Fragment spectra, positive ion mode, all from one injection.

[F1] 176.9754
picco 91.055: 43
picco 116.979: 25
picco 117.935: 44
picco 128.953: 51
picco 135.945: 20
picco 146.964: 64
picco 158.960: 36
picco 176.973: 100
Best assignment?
Likely inorganic or metal-containing ion. Eluted at 2.4 min.

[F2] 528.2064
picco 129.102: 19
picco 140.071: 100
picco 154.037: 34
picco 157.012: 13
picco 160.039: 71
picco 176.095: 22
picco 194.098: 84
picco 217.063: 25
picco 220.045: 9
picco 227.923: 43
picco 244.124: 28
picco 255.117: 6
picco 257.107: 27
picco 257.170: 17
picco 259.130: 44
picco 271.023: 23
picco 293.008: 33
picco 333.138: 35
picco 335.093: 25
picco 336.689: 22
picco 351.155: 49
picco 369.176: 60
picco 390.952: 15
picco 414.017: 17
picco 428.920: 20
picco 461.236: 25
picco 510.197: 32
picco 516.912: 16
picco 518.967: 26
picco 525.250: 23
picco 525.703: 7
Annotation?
Losses from the precursor: H2O to 510.197. Ranked ion formulas (unconfirmed): C26H36ClKN3O4+ (score 0.33, explains 92%). Eluted at 2.4 min.

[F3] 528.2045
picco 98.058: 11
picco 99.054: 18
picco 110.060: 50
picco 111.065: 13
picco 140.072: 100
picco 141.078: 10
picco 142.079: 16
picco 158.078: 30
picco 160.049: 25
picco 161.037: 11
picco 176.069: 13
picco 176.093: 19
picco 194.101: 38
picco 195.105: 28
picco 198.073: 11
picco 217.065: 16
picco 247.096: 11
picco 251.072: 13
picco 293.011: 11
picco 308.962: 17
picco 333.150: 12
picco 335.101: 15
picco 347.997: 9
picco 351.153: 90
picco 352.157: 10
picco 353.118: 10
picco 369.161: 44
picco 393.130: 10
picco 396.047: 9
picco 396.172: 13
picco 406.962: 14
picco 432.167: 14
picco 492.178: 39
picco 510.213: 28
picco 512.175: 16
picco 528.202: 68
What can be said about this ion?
Losses from the precursor: 2 H2O to 492.178. Ranked ion formulas (unconfirmed): C23H34N3O9S+ (score 0.14, explains 88%). Eluted at 2.4 min.

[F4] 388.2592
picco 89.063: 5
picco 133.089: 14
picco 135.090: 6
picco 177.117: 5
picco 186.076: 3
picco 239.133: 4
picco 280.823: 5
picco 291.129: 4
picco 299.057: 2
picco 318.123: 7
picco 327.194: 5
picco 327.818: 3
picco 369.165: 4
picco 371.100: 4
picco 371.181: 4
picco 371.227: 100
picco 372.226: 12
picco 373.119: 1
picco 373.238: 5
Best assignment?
[M+NH4]+ of C16H34O9, probably Octaethylene glycol, OCCOCCOCCOCCOCCOCCOCCOCCO. Class: Organooxygen compounds. Eluted at 2.5 min.
Assigned peaks: 372.226 C15H34NO9+ (loss of CH4); 371.227 C16H35O9+ (loss of NH3)
Ranked candidates for C16H34O9 [M+NH4]+: 0.85 Octaethylene glycol, OCCOCCOCCOCCOCCOCCOCCOCCO; 0.15 other

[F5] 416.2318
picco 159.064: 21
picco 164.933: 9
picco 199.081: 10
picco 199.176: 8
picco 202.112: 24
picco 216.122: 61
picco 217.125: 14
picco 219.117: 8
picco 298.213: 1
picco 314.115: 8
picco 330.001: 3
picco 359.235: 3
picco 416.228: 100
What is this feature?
Ion formula C20H34NO8+; adduct and structure open. This scan alone may not settle the call. Eluted at 2.5 min.

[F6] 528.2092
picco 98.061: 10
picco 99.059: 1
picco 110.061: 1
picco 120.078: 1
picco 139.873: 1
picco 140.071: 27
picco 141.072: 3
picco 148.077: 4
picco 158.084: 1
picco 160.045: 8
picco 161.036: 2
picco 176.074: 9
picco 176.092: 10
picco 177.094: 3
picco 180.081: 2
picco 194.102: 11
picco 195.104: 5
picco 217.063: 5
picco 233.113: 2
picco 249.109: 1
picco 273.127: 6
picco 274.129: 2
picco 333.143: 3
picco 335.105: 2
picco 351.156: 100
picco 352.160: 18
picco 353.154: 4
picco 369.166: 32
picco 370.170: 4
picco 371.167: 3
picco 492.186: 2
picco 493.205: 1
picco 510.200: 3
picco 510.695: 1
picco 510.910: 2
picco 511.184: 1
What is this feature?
Ranked ion formulas (unconfirmed): C23H35N3O9P+ (score 0.13, explains 100%). Eluted at 2.5 min.

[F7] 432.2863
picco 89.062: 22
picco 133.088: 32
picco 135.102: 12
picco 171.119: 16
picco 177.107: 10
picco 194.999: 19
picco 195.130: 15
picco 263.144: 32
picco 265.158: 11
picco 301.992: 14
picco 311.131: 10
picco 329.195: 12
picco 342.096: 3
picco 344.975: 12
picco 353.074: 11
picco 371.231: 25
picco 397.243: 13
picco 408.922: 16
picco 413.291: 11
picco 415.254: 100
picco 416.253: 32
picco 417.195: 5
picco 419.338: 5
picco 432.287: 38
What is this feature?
Ion formula C18H42NO10+; adduct and structure open. Class: Organooxygen compounds. This scan alone may not settle the call. Eluted at 2.6 min.
Assigned peaks: 432.287 precursor; 416.253 C17H38NO10+ (loss of CH4); 415.254 C18H39O10+ (loss of NH3); 397.243 C18H37O9+ (loss of H2O + NH3); 371.231 C16H35O9+ (loss of C2H7NO); 329.195 C17H29O6+ (loss of CH13NO4); 171.119 C13H15+; 135.102 C6H15O3+; 133.088 C6H13O3+

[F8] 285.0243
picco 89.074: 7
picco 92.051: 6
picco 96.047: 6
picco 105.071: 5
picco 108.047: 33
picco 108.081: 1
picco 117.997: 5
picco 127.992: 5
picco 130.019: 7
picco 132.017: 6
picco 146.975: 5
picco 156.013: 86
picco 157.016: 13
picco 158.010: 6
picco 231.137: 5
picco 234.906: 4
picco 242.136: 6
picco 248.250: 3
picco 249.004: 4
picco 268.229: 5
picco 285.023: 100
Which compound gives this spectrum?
[M+H]+ of C10H9ClN4O2S, probably Sulfachloropyridazine, Nc1ccc(S(=O)(=O)Nc2ccc(Cl)nn2)cc1. Class: Benzene and substituted derivatives. Eluted at 2.6 min.
Assigned peaks: 285.023 precursor; 156.013 C6H6NO2S+ from *S(=O)(=O)c1ccc(N)cc1; 117.997 C3H4NO2S+ (loss of C7H6ClN3); 105.071 C8H9+ (loss of C2HClN4O2S); 92.051 C6H6N+ from *c1ccc(N)cc1
Ranked candidates for C10H9ClN4O2S [M+H]+: 0.76 Sulfachloropyridazine, Nc1ccc(S(=O)(=O)Nc2ccc(Cl)nn2)cc1; 0.11 Sulfaclozine, Nc1ccc(S(=O)(=O)Nc2cncc(Cl)n2)cc1; 0.13 other

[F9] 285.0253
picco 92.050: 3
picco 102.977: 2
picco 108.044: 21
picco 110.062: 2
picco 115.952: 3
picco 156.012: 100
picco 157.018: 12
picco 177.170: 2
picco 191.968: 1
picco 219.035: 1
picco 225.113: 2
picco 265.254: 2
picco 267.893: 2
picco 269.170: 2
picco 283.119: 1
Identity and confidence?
[M+H]+ of C10H9ClN4O2S, probably Sulfachloropyridazine, Nc1ccc(S(=O)(=O)Nc2ccc(Cl)nn2)cc1. Class: Benzene and substituted derivatives. Eluted at 2.6 min.
Assigned peaks: 156.012 C6H6NO2S+ from *S(=O)(=O)c1ccc(N)cc1; 108.044 C6H6NO+ (loss of C4H4ClN3OS)
Ranked candidates for C10H9ClN4O2S [M+H]+: 0.90 Sulfachloropyridazine, Nc1ccc(S(=O)(=O)Nc2ccc(Cl)nn2)cc1; 0.04 Sulfaclozine, Nc1ccc(S(=O)(=O)Nc2cncc(Cl)n2)cc1; 0.06 other

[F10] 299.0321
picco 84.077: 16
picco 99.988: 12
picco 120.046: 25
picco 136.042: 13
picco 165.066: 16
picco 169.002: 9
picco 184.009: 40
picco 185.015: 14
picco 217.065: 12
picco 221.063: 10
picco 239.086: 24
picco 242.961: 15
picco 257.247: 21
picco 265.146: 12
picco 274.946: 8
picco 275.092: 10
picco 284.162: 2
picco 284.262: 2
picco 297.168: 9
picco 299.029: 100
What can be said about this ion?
Ion formula probably C10H11N4O3S2+. This scan alone may not settle the call. Eluted at 2.6 min.

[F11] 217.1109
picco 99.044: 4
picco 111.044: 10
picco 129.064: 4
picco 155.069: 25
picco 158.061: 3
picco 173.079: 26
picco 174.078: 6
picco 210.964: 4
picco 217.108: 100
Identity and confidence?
Ion formula probably C10H17O5+. This scan alone may not settle the call. Eluted at 2.7 min.

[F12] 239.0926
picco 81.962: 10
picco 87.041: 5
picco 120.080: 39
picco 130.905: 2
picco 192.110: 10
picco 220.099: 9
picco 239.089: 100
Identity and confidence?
Ranked ion formulas (unconfirmed): C12H15O5+ (score 0.24, explains 33%). Eluted at 2.7 min.

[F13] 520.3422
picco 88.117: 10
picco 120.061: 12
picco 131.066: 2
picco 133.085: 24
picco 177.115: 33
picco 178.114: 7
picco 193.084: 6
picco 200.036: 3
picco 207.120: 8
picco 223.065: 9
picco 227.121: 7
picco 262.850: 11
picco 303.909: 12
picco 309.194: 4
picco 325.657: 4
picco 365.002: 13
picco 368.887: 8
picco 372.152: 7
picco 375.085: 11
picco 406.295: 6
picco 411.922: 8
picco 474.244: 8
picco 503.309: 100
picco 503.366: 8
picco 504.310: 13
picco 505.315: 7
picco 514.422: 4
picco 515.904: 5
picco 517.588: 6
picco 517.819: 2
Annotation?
Ion formula probably C22H50NO12+. This ion alone may not settle the call. Eluted at 2.8 min.
Assigned peaks: 503.309 C22H47O12+ (loss of NH3); 207.120 C16H15+; 133.085 C6H13O3+

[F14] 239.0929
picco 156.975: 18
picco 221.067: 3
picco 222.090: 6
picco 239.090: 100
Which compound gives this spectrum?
Ion formula probably C10H16NaO5+. This ion alone may not settle the call. Eluted at 2.9 min.

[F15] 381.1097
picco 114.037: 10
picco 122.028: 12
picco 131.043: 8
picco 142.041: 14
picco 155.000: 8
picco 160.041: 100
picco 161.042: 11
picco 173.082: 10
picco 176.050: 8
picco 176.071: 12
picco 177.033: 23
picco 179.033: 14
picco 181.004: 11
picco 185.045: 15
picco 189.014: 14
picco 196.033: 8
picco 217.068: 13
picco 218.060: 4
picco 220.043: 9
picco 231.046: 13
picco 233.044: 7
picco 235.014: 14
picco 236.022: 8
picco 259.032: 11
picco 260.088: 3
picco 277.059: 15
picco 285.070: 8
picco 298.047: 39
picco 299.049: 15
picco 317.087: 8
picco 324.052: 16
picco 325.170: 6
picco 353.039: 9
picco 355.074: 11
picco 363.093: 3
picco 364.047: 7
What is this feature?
Ranked ion formulas (unconfirmed): C12H21N4O8S+ (score 0.09, explains 96%). Eluted at 2.9 min.

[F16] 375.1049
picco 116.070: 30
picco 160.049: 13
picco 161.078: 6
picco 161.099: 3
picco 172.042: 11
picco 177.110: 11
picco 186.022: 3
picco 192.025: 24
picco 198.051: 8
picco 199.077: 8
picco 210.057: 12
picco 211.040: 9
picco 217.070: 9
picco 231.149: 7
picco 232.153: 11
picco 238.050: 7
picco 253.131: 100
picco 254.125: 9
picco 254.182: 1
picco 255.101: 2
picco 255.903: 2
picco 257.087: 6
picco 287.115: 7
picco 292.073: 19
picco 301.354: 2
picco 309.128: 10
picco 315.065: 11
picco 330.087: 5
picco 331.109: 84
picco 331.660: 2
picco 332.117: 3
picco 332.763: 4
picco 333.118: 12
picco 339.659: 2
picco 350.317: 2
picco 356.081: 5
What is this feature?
Ion formula probably C16H20N2NaO5S+. This scan alone may not settle the call. Eluted at 3.0 min.
Assigned peaks: 331.109 C15H20N2NaO3S+ (loss of CO2); 315.065 C15H16NaO4S+ (loss of CH4N2O); 257.087 C12H17O4S+ (loss of C4H3N2NaO); 253.131 C14H18N2NaO+ (loss of C2H2O4S); 217.070 C13H13OS+ (loss of C3H7N2NaO4); 116.070 C5H10NO2+
Ranked candidates for C16H20N2O5S [M+Na]+: 0.34 Benzylpenicilloic acid, CC1(C)SC(C(NC(=O)Cc2ccccc2)C(=O)O)NC1C(=O)O; 0.06 CC(C)(S)C(NC=C(NC(=O)Cc1ccccc1)C(=O)O)C(=O)O; 0.03 CC1(C)C(C(=O)O)N2C(=O)C(NC(=O)Cc3ccccc3)C2[SH]1O; 0.57 other

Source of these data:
Organism or sample type: Homo sapiens
MS platform: maXis
Preparation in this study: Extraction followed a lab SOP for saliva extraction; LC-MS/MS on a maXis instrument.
Study design: Cultures of human cells and their media were analysed by LC-MS on a maXis instrument.
Material: cell culture
Method: maXis
Project: Human cell cultures
Tags: cell cultures, media
Accession: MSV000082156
